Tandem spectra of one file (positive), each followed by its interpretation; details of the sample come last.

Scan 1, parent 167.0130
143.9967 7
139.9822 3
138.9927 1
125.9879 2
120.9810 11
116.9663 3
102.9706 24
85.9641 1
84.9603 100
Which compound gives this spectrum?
Likely inorganic or metal-containing ion. tR 228 s.

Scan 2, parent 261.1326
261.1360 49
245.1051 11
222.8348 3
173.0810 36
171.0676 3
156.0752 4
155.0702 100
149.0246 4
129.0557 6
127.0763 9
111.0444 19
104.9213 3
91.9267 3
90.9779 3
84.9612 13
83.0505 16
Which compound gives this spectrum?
Likely magnesium adduct ion: MgC12H19N3O2+. tR 229 s.

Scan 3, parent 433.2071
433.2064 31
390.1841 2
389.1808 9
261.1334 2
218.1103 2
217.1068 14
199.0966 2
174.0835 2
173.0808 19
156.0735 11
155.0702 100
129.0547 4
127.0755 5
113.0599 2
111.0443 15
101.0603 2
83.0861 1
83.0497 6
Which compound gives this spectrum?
Assigned ions: 173.0808 C8H13O4+, 155.0702 C8H11O3+. [M+H]+ of C20H32O10; best candidate, uncertain: 1,4,7,14,17,20-hexaoxacyclohexacosane-8,13,21,26-tetrone, O=C1CCCCC(=O)OCCOCCOC(=O)CCCCC(=O)OCCOCCO1. tR 229 s.
Candidates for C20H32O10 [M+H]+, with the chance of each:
- 1,4,7,14,17,20-hexaoxacyclohexacosane-8,13,21,26-tetrone, O=C1CCCCC(=O)OCCOCCOC(=O)CCCCC(=O)OCCOCCO1 (0.67)
- none of these (0.33)

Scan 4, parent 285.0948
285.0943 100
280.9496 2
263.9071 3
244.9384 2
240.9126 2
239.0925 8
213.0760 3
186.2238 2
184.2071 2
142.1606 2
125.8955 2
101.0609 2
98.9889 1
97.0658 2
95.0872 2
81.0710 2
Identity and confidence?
Best ion formula, uncertain: C11H18NaO7+. Another ion of the same compound would help confirm this. tR 230 s.

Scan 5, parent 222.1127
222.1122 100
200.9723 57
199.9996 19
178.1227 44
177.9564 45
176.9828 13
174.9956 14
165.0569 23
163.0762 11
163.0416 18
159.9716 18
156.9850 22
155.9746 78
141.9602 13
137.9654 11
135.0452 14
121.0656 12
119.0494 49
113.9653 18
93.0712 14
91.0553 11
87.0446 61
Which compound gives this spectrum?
Ion formula C12H16NO3+; adduct and structure open. tR 232 s.

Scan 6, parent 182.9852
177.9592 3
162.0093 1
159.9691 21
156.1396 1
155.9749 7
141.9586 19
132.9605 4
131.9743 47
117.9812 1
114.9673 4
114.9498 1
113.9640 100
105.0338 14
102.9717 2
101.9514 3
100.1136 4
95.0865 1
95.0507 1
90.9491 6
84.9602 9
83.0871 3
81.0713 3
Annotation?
Likely inorganic or metal-containing ion. tR 232 s.

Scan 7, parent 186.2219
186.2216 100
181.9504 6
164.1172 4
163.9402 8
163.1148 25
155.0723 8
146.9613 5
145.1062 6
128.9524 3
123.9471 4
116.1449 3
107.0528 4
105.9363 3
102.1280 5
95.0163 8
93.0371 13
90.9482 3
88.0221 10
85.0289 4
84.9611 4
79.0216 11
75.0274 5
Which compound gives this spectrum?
Best ion formula, uncertain: C12H28N+. Possibly formed in the source. tR 233 s.

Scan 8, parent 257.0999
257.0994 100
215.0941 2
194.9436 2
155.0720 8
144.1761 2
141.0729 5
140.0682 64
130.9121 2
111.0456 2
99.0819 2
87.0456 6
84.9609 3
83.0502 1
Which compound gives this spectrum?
Ion formula C10H18NaO6+; adduct and structure open. Another ion of the same compound would help confirm this. tR 233 s.

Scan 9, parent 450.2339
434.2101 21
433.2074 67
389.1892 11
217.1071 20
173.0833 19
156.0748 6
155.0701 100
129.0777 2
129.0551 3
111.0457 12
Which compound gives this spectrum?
Peaks explained: 433.2074 C20H33O10+, 217.1071 C10H17O5+, 155.0701 C8H11O3+, 111.0457 C6H7O2+. [M+NH4]+ of C20H32O10, probably 1,4,7,14,17,20-hexaoxacyclohexacosane-8,13,21,26-tetrone, O=C1CCCCC(=O)OCCOCCOC(=O)CCCCC(=O)OCCOCCO1. tR 233 s.
Candidates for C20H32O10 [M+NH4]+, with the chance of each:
- 1,4,7,14,17,20-hexaoxacyclohexacosane-8,13,21,26-tetrone, O=C1CCCCC(=O)OCCOCCOC(=O)CCCCC(=O)OCCOCCO1 (0.73)
- none of these (0.27)

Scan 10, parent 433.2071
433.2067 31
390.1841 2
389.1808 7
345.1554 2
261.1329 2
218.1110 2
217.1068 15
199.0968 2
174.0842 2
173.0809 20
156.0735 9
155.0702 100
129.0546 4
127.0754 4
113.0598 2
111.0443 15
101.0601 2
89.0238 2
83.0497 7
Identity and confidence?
Assigned ions: 173.0809 C8H13O4+, 155.0702 C8H11O3+. [M+H]+ of C20H32O10; best candidate, uncertain: 1,4,7,14,17,20-hexaoxacyclohexacosane-8,13,21,26-tetrone, O=C1CCCCC(=O)OCCOCCOC(=O)CCCCC(=O)OCCOCCO1. tR 235 s.
Candidates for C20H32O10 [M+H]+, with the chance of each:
- 1,4,7,14,17,20-hexaoxacyclohexacosane-8,13,21,26-tetrone, O=C1CCCCC(=O)OCCOCCOC(=O)CCCCC(=O)OCCOCCO1 (0.67)
- none of these (0.33)

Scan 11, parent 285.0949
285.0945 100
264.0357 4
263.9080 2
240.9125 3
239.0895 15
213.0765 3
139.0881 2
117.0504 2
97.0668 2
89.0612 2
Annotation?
Best ion formula, uncertain: C11H18NaO7+. Another ion of the same compound would help confirm this. tR 236 s.

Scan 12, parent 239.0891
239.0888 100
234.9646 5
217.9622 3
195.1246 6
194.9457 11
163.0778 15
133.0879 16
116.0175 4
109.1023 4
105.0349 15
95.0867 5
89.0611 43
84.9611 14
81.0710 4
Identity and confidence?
[M+Na]+ of C10H16O5; best candidate, uncertain: Lactone G (AA-DEG), O=C1CCCCC(=O)OCCOCCO1. Another ion of the same compound would help confirm this. tR 237 s.

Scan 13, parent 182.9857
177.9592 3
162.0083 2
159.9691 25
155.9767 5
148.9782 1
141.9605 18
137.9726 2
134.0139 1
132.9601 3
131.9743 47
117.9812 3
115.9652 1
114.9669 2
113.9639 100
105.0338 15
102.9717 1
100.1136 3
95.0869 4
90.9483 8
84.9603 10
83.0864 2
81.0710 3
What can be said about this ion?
Likely inorganic or metal-containing ion. tR 237 s.

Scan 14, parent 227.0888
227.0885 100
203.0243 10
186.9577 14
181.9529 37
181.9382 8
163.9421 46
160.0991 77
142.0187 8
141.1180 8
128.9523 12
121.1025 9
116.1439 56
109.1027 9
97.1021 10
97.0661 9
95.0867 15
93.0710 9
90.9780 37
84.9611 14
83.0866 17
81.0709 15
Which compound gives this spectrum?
Fragments with one fitting formula: 109.1027 C8H13+, 97.1021 C7H13+, 95.0867 C7H11+, 83.0866 C6H11+, 81.0709 C6H9+. tR 238 s.

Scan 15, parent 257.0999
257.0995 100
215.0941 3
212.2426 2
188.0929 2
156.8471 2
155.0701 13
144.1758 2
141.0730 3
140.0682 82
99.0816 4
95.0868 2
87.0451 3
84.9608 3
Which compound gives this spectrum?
Ion formula C10H18NaO6+; adduct and structure open. Another ion of the same compound would help confirm this. tR 239 s.

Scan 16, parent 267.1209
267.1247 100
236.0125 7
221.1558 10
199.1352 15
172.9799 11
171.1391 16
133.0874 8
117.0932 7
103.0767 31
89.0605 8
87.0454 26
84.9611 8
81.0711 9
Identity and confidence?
Tentative formulas, best first: C14H19O5+ (score 0.27, explains 65%). Fragments with one fitting formula: 89.0605 C4H9O2+, 87.0454 C4H7O2+, 81.0711 C6H9+. Often a marker: 89.0605 (polyethylene glycol unit); isomers are possible. tR 240 s.

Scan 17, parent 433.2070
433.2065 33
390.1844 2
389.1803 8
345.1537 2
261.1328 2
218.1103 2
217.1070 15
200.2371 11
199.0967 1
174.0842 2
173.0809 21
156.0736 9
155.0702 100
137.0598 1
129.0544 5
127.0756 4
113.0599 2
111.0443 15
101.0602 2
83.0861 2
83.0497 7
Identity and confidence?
Assigned ions: 389.1803 C18H29O9+, 217.1070 C10H17O5+, 173.0809 C8H13O4+, 155.0702 C8H11O3+, 111.0443 C6H7O2+, 83.0497 C5H7O+. [M+H]+ of C20H32O10; best candidate, uncertain: 1,4,7,14,17,20-hexaoxacyclohexacosane-8,13,21,26-tetrone, O=C1CCCCC(=O)OCCOCCOC(=O)CCCCC(=O)OCCOCCO1. tR 240 s.
Candidates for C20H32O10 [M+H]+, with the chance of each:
- 1,4,7,14,17,20-hexaoxacyclohexacosane-8,13,21,26-tetrone, O=C1CCCCC(=O)OCCOCCOC(=O)CCCCC(=O)OCCOCCO1 (0.67)
- none of these (0.33)

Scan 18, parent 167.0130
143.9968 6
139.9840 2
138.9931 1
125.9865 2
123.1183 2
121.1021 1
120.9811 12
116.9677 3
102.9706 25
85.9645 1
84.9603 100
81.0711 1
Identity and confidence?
Likely inorganic or metal-containing ion. tR 240 s.

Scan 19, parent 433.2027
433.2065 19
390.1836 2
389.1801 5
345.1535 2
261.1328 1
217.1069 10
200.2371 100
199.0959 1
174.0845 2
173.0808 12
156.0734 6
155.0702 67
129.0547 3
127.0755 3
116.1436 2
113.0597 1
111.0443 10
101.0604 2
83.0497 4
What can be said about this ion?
Fragment formulas: 173.0808 C8H13O4+, 155.0702 C8H11O3+, 111.0443 C6H7O2+. Best ion formula, uncertain: C20H33O10+. tR 245 s.

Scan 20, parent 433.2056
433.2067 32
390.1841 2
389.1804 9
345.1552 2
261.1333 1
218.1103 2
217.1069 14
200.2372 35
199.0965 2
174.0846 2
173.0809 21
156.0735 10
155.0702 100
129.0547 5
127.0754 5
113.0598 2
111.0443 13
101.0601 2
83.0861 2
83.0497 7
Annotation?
Peaks explained: 217.1069 C10H17O5+, 173.0809 C8H13O4+, 155.0702 C8H11O3+, 111.0443 C6H7O2+. [M+H]+ of C20H32O10; best candidate, uncertain: 1,4,7,14,17,20-hexaoxacyclohexacosane-8,13,21,26-tetrone, O=C1CCCCC(=O)OCCOCCOC(=O)CCCCC(=O)OCCOCCO1. tR 250 s.
Candidates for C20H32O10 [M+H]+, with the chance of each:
- 1,4,7,14,17,20-hexaoxacyclohexacosane-8,13,21,26-tetrone, O=C1CCCCC(=O)OCCOCCOC(=O)CCCCC(=O)OCCOCCO1 (0.66)
- none of these (0.34)

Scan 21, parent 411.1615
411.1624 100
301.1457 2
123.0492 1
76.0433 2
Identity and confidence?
Best ion formula, uncertain: C18H28NaO9+. Another ion of the same compound would help confirm this. tR 251 s.

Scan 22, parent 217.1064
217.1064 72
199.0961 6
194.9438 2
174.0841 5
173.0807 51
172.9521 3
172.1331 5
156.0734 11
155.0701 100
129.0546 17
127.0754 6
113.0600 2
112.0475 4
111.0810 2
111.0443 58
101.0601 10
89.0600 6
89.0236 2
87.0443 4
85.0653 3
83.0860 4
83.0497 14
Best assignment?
Fragment formulas: 173.0807 C8H13O4+, 155.0701 C8H11O3+, 129.0546 C6H9O3+, 111.0443 C6H7O2+, 101.0601 C5H9O2+, 83.0497 C5H7O+. [M+H]+ of C10H16O5; best candidate, uncertain: Lactone G (AA-DEG), O=C1CCCCC(=O)OCCOCCO1. tR 252 s.
Candidates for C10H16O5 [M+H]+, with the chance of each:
- Lactone G (AA-DEG), O=C1CCCCC(=O)OCCOCCO1 (0.63)
- none of these (0.37)

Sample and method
Organism: Homo sapiens
Mass spectrometer: Q Exactive
Preparation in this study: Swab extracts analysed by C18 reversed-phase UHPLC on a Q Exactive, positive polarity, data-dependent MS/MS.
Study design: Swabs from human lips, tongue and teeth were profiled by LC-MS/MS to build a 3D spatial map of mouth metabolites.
Method: C18 RP-UHPLC, Q Exactive, positive mode
Material: mouth swab
Title: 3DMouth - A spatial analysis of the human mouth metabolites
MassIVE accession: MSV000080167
